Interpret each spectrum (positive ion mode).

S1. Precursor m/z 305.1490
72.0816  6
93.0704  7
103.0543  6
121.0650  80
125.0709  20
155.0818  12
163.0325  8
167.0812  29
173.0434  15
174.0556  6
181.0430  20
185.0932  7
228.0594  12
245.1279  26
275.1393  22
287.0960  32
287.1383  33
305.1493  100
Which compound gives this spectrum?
Precursor loses H2O to 287.1383, CH2O to 275.1393, C2H4O2 to 245.1279. Low-mass fragments fit 155.0818 C7H11N2O2+, 125.0709 C6H9N2O+, 121.0650 C8H9O+, 103.0543 C8H7+, 93.0704 C7H9+. No formula scored well. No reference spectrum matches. Retention time: 6.3 min.

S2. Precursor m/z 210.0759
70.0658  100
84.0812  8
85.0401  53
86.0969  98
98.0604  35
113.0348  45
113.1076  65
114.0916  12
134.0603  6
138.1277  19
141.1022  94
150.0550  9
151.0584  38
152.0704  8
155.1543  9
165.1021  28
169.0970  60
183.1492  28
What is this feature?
C10H12NO4+; most likely C10H11NO4 as [M+H]+. No structure assigned. Much of the strong signal is not assigned to this ion. Retention time: 7.0 min.

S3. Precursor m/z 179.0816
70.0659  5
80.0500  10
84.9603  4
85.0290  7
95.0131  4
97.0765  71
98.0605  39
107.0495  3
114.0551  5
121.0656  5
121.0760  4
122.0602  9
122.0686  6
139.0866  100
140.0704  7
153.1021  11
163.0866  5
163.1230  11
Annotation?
Tentative composition C9H11N2O2+. Retention time: 6.3 min.
Peak assignments: 70.0659 = C4H8N+; 80.0500 = C5H6N+; 85.0290 = C4H5O2+; 97.0765 = C5H9N2+; 98.0605 = C5H8NO+; 114.0551 = C5H8NO2+; 121.0656 = C8H9O+; 121.0760 = C7H9N2+; 122.0602 = C7H8NO+; 140.0704 = C7H10NO2+

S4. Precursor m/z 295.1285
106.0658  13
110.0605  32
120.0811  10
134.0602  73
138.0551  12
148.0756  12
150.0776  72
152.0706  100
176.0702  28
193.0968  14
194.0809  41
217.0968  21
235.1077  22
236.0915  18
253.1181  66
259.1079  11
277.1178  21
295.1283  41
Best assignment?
C14H19N2O5+; most likely C14H18N2O5 as [M+H]+. No structure assigned. Retention time: 6.2 min.
Peak assignments: 106.0658 = C7H8N+; 110.0605 = C6H8NO+; 120.0811 = C8H10N+; 134.0602 = C8H8NO+; 138.0551 = C7H8NO2+; 148.0756 = C9H10NO+; 152.0706 = C8H10NO2+; 176.0702 = C10H10NO2+; 193.0968 = C10H13N2O2+; 194.0809 = C10H12NO3+; 217.0968 = C12H13N2O2+; 235.1077 = C12H15N2O3+; 236.0915 = C12H14NO4+; 253.1181 = C12H17N2O4+; 259.1079 = C14H15N2O3+; 277.1178 = C14H17N2O4+; 295.1283 = precursor
Candidates for C14H18N2O5 [M+H]+, with the chance of each: CNC(=O)C(N)Cc1ccc(OC(C)=O)c(OC(C)=O)c1: 37%; not listed: 63%

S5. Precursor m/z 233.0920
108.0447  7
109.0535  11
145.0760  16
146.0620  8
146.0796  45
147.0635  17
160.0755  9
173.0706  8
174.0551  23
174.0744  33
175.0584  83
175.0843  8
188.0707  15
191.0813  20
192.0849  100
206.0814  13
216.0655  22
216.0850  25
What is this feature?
C12H13N2O3+; most likely C12H12N2O3 as [M+H]+. No structure assigned. Much of the strong signal is not assigned to this ion. Retention time: 6.6 min.

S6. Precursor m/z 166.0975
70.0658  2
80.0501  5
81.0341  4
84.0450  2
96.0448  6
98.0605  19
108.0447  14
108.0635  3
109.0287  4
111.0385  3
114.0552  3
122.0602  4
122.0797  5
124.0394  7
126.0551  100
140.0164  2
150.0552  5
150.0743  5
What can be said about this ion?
Tentative composition C8H12N3O+. This ion alone may not settle the call. Much of the strong signal is not assigned to this ion. Retention time: 6.5 min.

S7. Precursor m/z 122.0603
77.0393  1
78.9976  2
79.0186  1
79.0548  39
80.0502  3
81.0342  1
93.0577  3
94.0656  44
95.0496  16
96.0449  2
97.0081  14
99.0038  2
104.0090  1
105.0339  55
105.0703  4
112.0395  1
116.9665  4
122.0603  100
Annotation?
[M+H]+ of C7H7NO; best candidate, uncertain: Benzamide, NC(=O)c1ccccc1. Retention time: 6.7 min.
Peak assignments: 79.0548 = C6H7+; 80.0502 = C5H6N+; 94.0656 = C6H8N+; 95.0496 = C6H7O+; 105.0339 = C7H5O+; 122.0603 = precursor
Candidates for C7H7NO [M+H]+, with the chance of each: Benzamide, NC(=O)c1ccccc1: 63%; 4-azatricyclo[3.3.0.02,8]oct-6-en-3-one, O=C1NC2C=CC3C1C23: 17%; 2-cyclopenta-2,4-dien-1-ylideneacetamide, NC(=O)C=C1C=CC=C1: 4%; 2-azabicyclo[2.2.2]octa-5,7-dien-3-one, O=C1NC2C=CC1C=C2: 3%; not listed: 13%

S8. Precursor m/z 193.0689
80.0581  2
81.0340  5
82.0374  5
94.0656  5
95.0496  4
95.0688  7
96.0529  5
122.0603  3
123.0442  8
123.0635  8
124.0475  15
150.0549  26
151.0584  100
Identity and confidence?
Ion formula C10H10NO3+; adduct and structure open. The selected precursor is its M+1 isotope peak. Retention time: 6.9 min.

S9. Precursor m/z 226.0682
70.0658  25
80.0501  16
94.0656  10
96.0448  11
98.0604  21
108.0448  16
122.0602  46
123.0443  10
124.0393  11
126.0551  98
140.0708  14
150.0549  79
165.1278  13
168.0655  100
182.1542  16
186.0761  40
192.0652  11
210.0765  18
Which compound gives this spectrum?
Tentative composition C8H13NNaO5+. This ion alone may not settle the call. Retention time: 6.8 min.
Peak assignments: 70.0658 = C4H8N+; 80.0501 = C5H6N+; 94.0656 = C6H8N+; 96.0448 = C5H6NO+; 98.0604 = C5H8NO+; 108.0448 = C6H6NO+; 122.0602 = C7H8NO+; 123.0443 = C7H7O2+; 124.0393 = C6H6NO2+; 126.0551 = C6H8NO2+; 140.0708 = C7H10NO2+; 150.0549 = C8H8NO2+; 168.0655 = C8H10NO3+; 186.0761 = C8H12NO4+

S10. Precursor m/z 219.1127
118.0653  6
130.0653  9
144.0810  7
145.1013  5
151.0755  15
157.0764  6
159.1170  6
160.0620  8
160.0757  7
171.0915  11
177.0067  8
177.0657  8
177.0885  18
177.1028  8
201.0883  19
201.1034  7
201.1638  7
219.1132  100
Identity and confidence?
Tentative composition C12H15N2O2+. Retention time: 6.4 min.
Peak assignments: 118.0653 = C8H8N+; 130.0653 = C9H8N+; 144.0810 = C10H10N+; 145.1013 = C11H13+; 151.0755 = C9H11O2+; 157.0764 = C10H9N2+; 160.0757 = C10H10NO+; 171.0915 = C11H11N2+; 177.0657 = C9H9N2O2+; 177.1028 = C10H13N2O+; 201.1034 = C12H13N2O+; 219.1132 = precursor

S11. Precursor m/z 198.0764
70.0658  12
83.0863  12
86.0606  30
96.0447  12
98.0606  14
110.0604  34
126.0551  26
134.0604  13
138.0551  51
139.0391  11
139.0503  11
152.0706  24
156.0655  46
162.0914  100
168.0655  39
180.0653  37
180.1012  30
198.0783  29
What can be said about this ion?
Ion formula C9H12NO4+; adduct and structure open. Retention time: 6.3 min.
Peak assignments: 70.0658 = C4H8N+; 83.0863 = C6H11+; 86.0606 = C4H8NO+; 96.0447 = C5H6NO+; 98.0606 = C5H8NO+; 110.0604 = C6H8NO+; 126.0551 = C6H8NO2+; 134.0604 = C8H8NO+; 138.0551 = C7H8NO2+; 139.0391 = C7H7O3+; 152.0706 = C8H10NO2+; 156.0655 = C7H10NO3+; 168.0655 = C8H10NO3+; 180.0653 = C9H10NO3+; 198.0783 = precursor

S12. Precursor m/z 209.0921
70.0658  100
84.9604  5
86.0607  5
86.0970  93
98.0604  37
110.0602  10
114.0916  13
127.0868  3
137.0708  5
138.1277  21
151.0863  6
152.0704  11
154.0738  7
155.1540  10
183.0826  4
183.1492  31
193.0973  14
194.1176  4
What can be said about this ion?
Tentative composition C10H13N2O3+. Retention time: 6.4 min.

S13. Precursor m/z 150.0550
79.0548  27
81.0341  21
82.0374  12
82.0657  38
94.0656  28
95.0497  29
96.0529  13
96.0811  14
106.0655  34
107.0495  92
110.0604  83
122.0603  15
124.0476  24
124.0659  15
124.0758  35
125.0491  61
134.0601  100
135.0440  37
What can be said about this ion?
Ion formula C8H8NO2+; adduct and structure open. Retention time: 6.9 min.
Peak assignments: 79.0548 = C6H7+; 81.0341 = C5H5O+; 94.0656 = C6H8N+; 95.0497 = C6H7O+; 106.0655 = C7H8N+; 107.0495 = C7H7O+; 122.0603 = C7H8NO+

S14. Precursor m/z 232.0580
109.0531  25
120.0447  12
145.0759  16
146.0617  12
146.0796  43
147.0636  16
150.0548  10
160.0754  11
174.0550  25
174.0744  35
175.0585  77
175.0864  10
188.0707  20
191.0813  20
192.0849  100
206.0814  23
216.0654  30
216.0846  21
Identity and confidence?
Ion formula C10H11NNaO4+; adduct and structure open. This ion alone may not settle the call. Much of the strong signal is not assigned to this ion. Retention time: 6.6 min.

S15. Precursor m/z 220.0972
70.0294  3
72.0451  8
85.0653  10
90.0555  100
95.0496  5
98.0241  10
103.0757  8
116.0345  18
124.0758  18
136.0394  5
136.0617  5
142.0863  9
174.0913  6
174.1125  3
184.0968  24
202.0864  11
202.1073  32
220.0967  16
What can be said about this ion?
Tentative composition C12H14NO3+. Retention time: 6.5 min.
Peak assignments: 72.0451 = C3H6NO+; 85.0653 = C5H9O+; 90.0555 = C3H8NO2+; 95.0496 = C6H7O+; 98.0241 = C4H4NO2+; 116.0345 = C4H6NO3+; 124.0758 = C7H10NO+; 136.0394 = C7H6NO2+; 174.0913 = C11H12NO+; 202.0864 = C12H12NO2+; 220.0967 = precursor

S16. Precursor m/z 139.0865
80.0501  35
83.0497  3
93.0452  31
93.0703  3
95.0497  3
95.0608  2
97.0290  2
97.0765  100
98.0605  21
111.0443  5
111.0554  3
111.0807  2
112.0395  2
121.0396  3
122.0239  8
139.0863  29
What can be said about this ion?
C7H11N2O+; most likely C7H10N2O as [M+H]+. No structure assigned. Retention time: 6.2 min.
Peak assignments: 80.0501 = C5H6N+; 93.0452 = C5H5N2+; 97.0765 = C5H9N2+; 98.0605 = C5H8NO+; 139.0863 = precursor

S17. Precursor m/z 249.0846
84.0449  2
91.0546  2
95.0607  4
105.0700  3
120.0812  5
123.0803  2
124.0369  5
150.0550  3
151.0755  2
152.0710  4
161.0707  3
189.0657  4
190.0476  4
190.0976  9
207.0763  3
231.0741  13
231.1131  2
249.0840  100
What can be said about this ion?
Tentative composition C10H14N2NaO4+. This ion alone may not settle the call. Retention time: 6.5 min.
Peak assignments: 84.0449 = C4H6NO+; 91.0546 = C7H7+; 95.0607 = C5H7N2+; 105.0700 = C8H9+; 120.0812 = C8H10N+; 123.0803 = C8H11O+; 124.0369 = C4H7NNaO2+; 150.0550 = C8H8NO2+; 151.0755 = C9H11O2+; 152.0710 = C8H10NO2+; 161.0707 = C9H9N2O+; 189.0657 = C10H9N2O2+; 190.0476 = C8H9NNaO3+; 207.0763 = C10H11N2O3+; 231.0741 = C10H12N2NaO3+; 249.0840 = precursor

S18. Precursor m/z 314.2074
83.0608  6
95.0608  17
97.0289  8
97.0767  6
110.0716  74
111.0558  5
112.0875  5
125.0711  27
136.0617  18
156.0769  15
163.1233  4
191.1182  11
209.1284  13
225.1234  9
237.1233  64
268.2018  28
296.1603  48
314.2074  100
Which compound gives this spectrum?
Tentative composition C15H28N3O4+. Retention time: 6.5 min.
Peak assignments: 83.0608 = C4H7N2+; 95.0608 = C5H7N2+; 97.0289 = C5H5O2+; 97.0767 = C5H9N2+; 110.0716 = C5H8N3+; 111.0558 = C5H7N2O+; 112.0875 = C5H10N3+; 125.0711 = C6H9N2O+; 156.0769 = C6H10N3O2+; 163.1233 = C10H15N2+; 209.1284 = C11H17N2O2+; 225.1234 = C11H17N2O3+; 237.1233 = C12H17N2O3+; 268.2018 = C14H26N3O2+; 314.2074 = precursor

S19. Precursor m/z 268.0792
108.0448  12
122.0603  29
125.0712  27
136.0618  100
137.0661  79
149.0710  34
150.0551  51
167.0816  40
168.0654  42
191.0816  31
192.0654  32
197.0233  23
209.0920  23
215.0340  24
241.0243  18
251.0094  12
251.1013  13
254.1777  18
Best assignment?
Low-mass fragments fit 168.0654 C8H10NO3+, 136.0618 C5H6N5+, 125.0712 C6H9N2O+, 122.0603 C7H8NO+, 108.0448 C6H6NO+. Commonly read as 136.0618 (protonated adenine), though other structures fit. No formula scored well. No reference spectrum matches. Retention time: 6.2 min.

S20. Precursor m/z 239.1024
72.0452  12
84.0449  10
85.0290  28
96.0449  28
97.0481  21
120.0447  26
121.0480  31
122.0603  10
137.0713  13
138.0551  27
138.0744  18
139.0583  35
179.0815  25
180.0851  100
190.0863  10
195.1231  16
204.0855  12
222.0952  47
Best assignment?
Ion formula C11H15N2O4+; adduct and structure open. This ion alone may not settle the call. Retention time: 6.2 min.

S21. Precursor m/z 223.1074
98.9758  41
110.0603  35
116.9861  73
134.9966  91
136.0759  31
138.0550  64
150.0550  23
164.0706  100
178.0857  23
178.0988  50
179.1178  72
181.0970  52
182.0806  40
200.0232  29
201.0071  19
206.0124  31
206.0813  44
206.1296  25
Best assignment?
Tentative composition C11H15N2O3+. Retention time: 6.6 min.
Peak assignments: 110.0603 = C6H8NO+; 136.0759 = C8H10NO+; 138.0550 = C7H8NO2+; 150.0550 = C8H8NO2+; 164.0706 = C9H10NO2+; 178.0857 = C10H12NO2+; 179.1178 = C10H15N2O+; 181.0970 = C9H13N2O2+; 182.0806 = C9H12NO3+; 206.0813 = C11H12NO3+

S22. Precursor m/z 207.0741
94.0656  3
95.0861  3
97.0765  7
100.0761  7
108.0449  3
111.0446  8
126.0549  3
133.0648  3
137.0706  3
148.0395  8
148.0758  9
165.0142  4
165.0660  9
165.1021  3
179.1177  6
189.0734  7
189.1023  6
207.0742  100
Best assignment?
Low-mass fragments fit 126.0549 C6H8NO2+, 111.0446 C6H7O2+, 108.0449 C6H6NO+, 100.0761 C5H10NO+, 97.0765 C5H9N2+, 94.0656 C6H8N+. No formula scored well. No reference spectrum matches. Retention time: 6.3 min.

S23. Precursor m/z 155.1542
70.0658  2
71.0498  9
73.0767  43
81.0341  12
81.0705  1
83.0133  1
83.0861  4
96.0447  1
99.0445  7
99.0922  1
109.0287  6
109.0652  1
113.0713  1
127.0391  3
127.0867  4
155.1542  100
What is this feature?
Tentative composition C9H19N2+. Retention time: 6.7 min.
Peak assignments: 73.0767 = C3H9N2+; 83.0861 = C6H11+; 155.1542 = precursor

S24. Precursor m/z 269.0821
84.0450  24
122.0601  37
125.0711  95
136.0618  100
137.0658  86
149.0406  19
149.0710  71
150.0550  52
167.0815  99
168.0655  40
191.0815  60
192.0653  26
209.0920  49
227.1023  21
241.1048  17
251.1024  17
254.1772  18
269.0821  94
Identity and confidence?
Low-mass fragments fit 136.0618 C5H6N5+, 125.0711 C6H9N2O+, 84.0450 C4H6NO+. Commonly read as 136.0618 (protonated adenine), 84.0450 (glutamate or glutamine fragment), though other structures fit. No formula scored well. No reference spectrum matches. Retention time: 6.5 min.

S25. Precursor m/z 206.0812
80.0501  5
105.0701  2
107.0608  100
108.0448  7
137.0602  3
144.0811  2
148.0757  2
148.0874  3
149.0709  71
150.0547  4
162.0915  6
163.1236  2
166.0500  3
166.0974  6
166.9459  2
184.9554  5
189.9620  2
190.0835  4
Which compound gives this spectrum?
Ion formula C11H12NO3+; adduct and structure open. This ion alone may not settle the call. Much of the strong signal is not assigned to this ion. Retention time: 6.8 min.

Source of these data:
Instrument: Q Exactive
Study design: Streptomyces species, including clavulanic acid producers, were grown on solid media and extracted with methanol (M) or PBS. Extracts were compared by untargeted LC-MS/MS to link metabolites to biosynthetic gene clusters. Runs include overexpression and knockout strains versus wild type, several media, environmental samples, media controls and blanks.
Extract: methanol
Run type: medium control
Medium: YMS
Title: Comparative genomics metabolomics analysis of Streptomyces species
